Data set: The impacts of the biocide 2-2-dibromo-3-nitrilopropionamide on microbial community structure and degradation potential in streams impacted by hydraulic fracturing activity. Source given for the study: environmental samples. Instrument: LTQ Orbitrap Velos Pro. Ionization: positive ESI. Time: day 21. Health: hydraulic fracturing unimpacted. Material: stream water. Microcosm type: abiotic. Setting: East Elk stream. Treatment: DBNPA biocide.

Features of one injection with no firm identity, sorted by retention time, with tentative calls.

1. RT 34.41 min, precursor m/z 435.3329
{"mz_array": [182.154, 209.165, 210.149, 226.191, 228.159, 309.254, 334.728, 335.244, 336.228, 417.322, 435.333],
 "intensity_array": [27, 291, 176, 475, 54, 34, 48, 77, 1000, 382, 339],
 "label": ["", "C12H21N2O+", "C12H20NO2+", "C12H24N3O+", "C12H22NO3+", "", "", "C18H31N4O2+", "C18H30N3O3+ (loss of C6H13N)", "C24H41N4O2+ (loss of H2O)", "C24H43N4O3+ precursor"]}
-> Tentative composition C24H43N4O3+. Another ion of the same compound would help confirm this. Confidence 0.69.

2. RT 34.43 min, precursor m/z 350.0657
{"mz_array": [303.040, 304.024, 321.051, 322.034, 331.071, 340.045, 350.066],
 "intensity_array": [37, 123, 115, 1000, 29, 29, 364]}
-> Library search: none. Formula: undetermined. Mass differences fit C2H4 to 322.034, C2H6O to 304.024.

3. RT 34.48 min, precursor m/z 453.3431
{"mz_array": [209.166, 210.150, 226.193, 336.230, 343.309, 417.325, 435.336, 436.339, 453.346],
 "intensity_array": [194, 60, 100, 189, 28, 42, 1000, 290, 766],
 "label": ["C12H21N2O+", "C12H20NO2+", "", "", "", "C24H41N4O2+ (loss of 2 H2O)", "C24H43N4O3+ (loss of H2O)", "", "C24H45N4O4+ precursor"]}
-> [M+H]+ of C24H44N4O4; best candidate, uncertain: O=C1CCCCC(=O)NCCCCCCNC(=O)CCCCC(=O)NCCCCCCN1. Confidence 0.65.
Structure candidates for C24H44N4O4 [M+H]+, most likely first: O=C1CCCCC(=O)NCCCCCCNC(=O)CCCCC(=O)NCCCCCCN1, p=0.65 | O=C1CCCCCNC(=O)CCCCCNC(=O)CCCCCNC(=O)CCCCCN1, p=0.08 | none of these, p=0.27

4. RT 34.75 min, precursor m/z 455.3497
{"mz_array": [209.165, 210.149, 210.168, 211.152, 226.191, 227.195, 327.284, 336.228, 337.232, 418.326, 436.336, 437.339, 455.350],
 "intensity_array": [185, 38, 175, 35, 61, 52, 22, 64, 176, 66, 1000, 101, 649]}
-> Tentative composition C24H45N4O4+. What was isolated is the M+2 isotope of that ion.

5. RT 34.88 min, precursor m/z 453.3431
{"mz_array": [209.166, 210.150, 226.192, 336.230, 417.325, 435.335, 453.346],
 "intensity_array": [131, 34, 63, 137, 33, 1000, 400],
 "label": ["C12H21N2O+", "", "", "", "", "C24H43N4O3+ (loss of H2O)", "C24H45N4O4+ precursor"]}
-> [M+H]+ of C24H44N4O4; best candidate, uncertain: O=C1CCCCC(=O)NCCCCCCNC(=O)CCCCC(=O)NCCCCCCN1. Confidence 0.64.
Structure candidates for C24H44N4O4 [M+H]+, most likely first: O=C1CCCCC(=O)NCCCCCCNC(=O)CCCCC(=O)NCCCCCCN1, p=0.64 | O=C1CCCCCNC(=O)CCCCCNC(=O)CCCCCNC(=O)CCCCCN1, p=0.08 | none of these, p=0.28

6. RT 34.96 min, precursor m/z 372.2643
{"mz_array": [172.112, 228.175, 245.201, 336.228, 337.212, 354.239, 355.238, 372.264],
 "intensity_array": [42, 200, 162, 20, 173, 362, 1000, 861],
 "label": ["C12H14N+", "C16H22N+", "C16H25N2+", "", "", "", "C22H31N2O2+ (loss of NH3)", "C22H34N3O2+ precursor"]}
-> Likely formula C22H33N3O2 ([M+H]+, ion C22H34N3O2+). Confidence 0.85.

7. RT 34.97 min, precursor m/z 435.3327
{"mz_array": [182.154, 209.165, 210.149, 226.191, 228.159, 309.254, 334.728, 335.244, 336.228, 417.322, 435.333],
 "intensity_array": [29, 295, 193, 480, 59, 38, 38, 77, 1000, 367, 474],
 "label": ["", "C12H21N2O+", "C12H20NO2+", "C12H24N3O+", "C12H22NO3+", "", "", "C18H31N4O2+", "C18H30N3O3+ (loss of C6H13N)", "C24H41N4O2+ (loss of H2O)", "C24H43N4O3+ precursor"]}
-> Tentative composition C24H43N4O3+. Another ion of the same compound would help confirm this. Confidence 0.86.

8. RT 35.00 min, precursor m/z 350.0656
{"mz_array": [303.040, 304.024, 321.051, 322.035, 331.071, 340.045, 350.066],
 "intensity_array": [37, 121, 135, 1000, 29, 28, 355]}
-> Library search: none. Formula: undetermined. Mass differences fit C2H4 to 322.035, C2H6O to 304.024.

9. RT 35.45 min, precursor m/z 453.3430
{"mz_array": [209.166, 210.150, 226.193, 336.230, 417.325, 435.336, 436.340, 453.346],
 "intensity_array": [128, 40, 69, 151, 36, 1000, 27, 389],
 "label": ["C12H21N2O+", "C12H20NO2+", "", "", "", "C24H43N4O3+ (loss of H2O)", "", "C24H45N4O4+ precursor"]}
-> [M+H]+ of C24H44N4O4; best candidate, uncertain: O=C1CCCCC(=O)NCCCCCCNC(=O)CCCCC(=O)NCCCCCCN1. Class: Lactams. Confidence 0.65.
Structure candidates for C24H44N4O4 [M+H]+, most likely first: O=C1CCCCC(=O)NCCCCCCNC(=O)CCCCC(=O)NCCCCCCN1, p=0.65 | O=C1CCCCCNC(=O)CCCCCNC(=O)CCCCCNC(=O)CCCCCN1, p=0.08 | none of these, p=0.27

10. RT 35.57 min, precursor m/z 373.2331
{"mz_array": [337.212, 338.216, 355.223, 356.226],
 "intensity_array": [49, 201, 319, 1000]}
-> Tentative composition C18H33N2O6+. Much of the strong signal is not assigned to this ion.

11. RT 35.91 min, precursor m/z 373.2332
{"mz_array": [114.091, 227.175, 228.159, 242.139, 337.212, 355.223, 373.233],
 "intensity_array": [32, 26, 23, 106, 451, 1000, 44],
 "label": ["", "", "", "C12H20NO4+", "C18H29N2O4+ (loss of 2 H2O)", "C18H31N2O5+ (loss of H2O)", "C18H33N2O6+ precursor"]}
-> Likely formula C18H32N2O6 ([M+H]+, ion C18H33N2O6+). Confidence 0.99.
Structure candidates for C18H32N2O6 [M+H]+, most likely first: O=C(O)CCCCC(=O)NCCCCCCNC(=O)CCCCC(=O)O, p=0.23 | O=C(O)CCCCCNC(=O)CCCCCNC(=O)CCCCC(=O)O (in silico), p=0.13 | none of these, p=0.64

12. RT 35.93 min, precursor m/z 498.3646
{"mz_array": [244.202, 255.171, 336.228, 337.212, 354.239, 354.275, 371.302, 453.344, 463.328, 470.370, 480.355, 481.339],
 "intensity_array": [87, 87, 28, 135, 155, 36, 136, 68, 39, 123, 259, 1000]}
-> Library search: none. Formula: undetermined. Mass differences fit NH3 to 481.339, H2O to 480.355, CO to 470.370.

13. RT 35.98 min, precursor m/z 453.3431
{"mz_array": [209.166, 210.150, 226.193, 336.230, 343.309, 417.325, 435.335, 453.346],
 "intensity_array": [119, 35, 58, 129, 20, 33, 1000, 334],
 "label": ["C12H21N2O+", "", "", "", "", "", "C24H43N4O3+ (loss of H2O)", "C24H45N4O4+ precursor"]}
-> [M+H]+ of C24H44N4O4; best candidate, uncertain: O=C1CCCCC(=O)NCCCCCCNC(=O)CCCCC(=O)NCCCCCCN1. Class: Lactams. Confidence 0.64.
Structure candidates for C24H44N4O4 [M+H]+, most likely first: O=C1CCCCC(=O)NCCCCCCNC(=O)CCCCC(=O)NCCCCCCN1, p=0.64 | O=C1CCCCCNC(=O)CCCCCNC(=O)CCCCCNC(=O)CCCCCN1, p=0.08 | none of these, p=0.28

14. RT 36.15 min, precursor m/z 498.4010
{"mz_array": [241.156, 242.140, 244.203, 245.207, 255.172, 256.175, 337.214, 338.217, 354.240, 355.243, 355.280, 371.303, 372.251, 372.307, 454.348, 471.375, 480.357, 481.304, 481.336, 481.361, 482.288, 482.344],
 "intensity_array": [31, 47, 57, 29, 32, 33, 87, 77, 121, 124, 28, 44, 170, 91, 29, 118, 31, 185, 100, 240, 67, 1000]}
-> Tentative composition C26H52N5O4+. A better scan would help confirm this. Much of the strong signal is not assigned to this ion.

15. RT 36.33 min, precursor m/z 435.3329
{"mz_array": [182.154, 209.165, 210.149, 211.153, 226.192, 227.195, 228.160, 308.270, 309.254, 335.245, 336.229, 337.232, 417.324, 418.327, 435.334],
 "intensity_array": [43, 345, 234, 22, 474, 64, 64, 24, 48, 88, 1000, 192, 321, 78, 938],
 "label": ["C11H20NO+", "C12H21N2O+", "C12H20NO2+", "", "C12H24N3O+", "", "C12H22NO3+", "", "C18H33N2O2+", "C18H31N4O2+", "C18H30N3O3+ (loss of C6H13N)", "", "C24H41N4O2+ (loss of H2O)", "", "C24H43N4O3+ precursor"]}
-> Tentative composition C24H43N4O3+. Another ion of the same compound would help confirm this. Confidence 0.74.

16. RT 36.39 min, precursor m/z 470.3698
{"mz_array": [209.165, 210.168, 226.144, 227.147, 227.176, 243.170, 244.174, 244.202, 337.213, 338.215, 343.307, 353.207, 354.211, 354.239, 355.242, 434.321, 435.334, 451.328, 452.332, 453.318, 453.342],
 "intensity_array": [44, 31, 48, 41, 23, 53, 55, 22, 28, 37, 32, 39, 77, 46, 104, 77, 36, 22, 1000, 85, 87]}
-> Tentative composition C24H48N5O4+. This spectrum alone may not be enough to confirm it.

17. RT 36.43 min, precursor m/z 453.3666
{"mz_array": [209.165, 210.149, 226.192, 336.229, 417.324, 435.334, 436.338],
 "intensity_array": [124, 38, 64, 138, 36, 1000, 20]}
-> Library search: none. Ranked ion formulas (unconfirmed): C26H49N2O4+ (score 0.56, explains 95%).

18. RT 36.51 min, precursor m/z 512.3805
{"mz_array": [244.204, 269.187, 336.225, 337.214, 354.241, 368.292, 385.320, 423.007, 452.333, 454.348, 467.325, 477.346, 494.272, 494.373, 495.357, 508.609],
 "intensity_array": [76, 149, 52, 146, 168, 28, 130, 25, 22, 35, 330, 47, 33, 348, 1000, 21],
 "label": ["", "C14H25N2O3+", "C13H30N5O5+", "C18H29N2O4+", "", "", "", "", "", "", "C24H43N4O5+ (loss of C2H7N)", "C26H45N4O4+ (loss of H2O + NH3)", "", "C26H48N5O4+ (loss of H2O)", "C26H47N4O5+ (loss of NH3)", ""]}
-> Likely formula C26H49N5O5 ([M+H]+, ion C26H50N5O5+). Confidence 0.84.

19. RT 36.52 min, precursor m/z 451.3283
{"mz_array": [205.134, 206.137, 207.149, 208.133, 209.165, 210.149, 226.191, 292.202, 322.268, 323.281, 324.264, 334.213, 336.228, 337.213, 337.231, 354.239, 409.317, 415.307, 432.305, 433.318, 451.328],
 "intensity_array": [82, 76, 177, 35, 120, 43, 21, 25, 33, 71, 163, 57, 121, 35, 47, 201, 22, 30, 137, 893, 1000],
 "label": ["C12H17N2O+", "", "C12H19N2O+", "", "C12H21N2O+", "C12H20NO2+", "", "", "", "C18H35N4O+", "C18H34N3O2+", "C18H28N3O3+", "C18H30N3O3+", "", "", "C18H32N3O4+ (loss of C6H11N)", "", "", "", "C24H41N4O3+ (loss of H2O)", "C24H43N4O4+ precursor"]}
-> Tentative composition C24H43N4O4+. Confidence 0.61.
Structure candidates for C24H42N4O4 [M+H]+, most likely first: O=C1CCCCC(=O)NCCCCCCNC(=O)CCCCC(=O)NCCCCC=CN1 (in silico), p=0.12 | none of these, p=0.88

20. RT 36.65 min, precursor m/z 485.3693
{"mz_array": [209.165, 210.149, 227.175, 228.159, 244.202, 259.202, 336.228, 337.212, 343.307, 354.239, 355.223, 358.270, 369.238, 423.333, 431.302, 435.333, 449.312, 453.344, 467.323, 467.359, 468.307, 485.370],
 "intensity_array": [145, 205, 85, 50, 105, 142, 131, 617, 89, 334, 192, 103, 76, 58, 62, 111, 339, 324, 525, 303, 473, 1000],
 "label": ["C12H21N2O+", "C12H20NO2+", "C12H23N2O2+", "C12H22NO3+", "C12H26N3O2+", "C13H27N2O3+", "C20H32O4+•", "", "C18H39N4O2+", "C18H32N3O4+", "C18H31N2O5+", "C18H36N3O4+", "C19H33N2O5+", "C23H43N4O3+ (loss of C2H6O2)", "", "C24H43N4O3+ (loss of CH6O2)", "", "C24H45N4O4+ (loss of CH4O)", "", "C25H47N4O4+ (loss of H2O)", "", "C25H49N4O5+ precursor"]}
-> Likely formula C25H48N4O5 ([M+H]+, ion C25H49N4O5+). Confidence 0.97.

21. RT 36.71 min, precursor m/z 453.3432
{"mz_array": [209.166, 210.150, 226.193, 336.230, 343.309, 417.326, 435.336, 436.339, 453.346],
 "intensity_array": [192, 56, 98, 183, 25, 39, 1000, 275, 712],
 "label": ["C12H21N2O+", "C12H20NO2+", "", "", "", "", "C24H43N4O3+ (loss of H2O)", "", "C24H45N4O4+ precursor"]}
-> [M+H]+ of C24H44N4O4; best candidate, uncertain: O=C1CCCCC(=O)NCCCCCCNC(=O)CCCCC(=O)NCCCCCCN1. Class: Lactams. Confidence 0.65.
Structure candidates for C24H44N4O4 [M+H]+, most likely first: O=C1CCCCC(=O)NCCCCCCNC(=O)CCCCC(=O)NCCCCCCN1, p=0.65 | O=C1CCCCCNC(=O)CCCCCNC(=O)CCCCCNC(=O)CCCCCN1, p=0.08 | none of these, p=0.27

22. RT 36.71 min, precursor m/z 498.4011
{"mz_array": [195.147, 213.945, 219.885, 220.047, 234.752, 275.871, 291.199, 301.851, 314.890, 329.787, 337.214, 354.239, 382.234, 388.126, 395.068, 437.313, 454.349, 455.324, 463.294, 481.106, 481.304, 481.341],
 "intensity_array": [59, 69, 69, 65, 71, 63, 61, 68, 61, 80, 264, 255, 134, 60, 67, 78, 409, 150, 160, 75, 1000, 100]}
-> Tentative composition C26H52N5O4+. A better scan would help confirm this. Much of the strong signal is not assigned to this ion.
